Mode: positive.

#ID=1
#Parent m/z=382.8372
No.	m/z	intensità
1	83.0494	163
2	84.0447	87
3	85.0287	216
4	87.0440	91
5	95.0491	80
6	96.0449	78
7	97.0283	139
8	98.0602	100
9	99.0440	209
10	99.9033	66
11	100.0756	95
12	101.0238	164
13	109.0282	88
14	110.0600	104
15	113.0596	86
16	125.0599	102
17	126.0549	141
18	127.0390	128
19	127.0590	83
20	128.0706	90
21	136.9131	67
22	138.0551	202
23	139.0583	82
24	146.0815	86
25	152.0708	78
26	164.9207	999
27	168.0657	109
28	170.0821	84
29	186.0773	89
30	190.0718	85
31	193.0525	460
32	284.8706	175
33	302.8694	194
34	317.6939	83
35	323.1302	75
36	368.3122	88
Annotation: Reads as inorganic or metal-containing ion. A better scan would help confirm this. Retention time: 0.7 min.

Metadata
Source given for the study: environmental samples
MS platform: Q Exactive
Sample: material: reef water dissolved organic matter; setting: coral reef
Study: Moorea2021 Diel PearlJam Recharge
Repository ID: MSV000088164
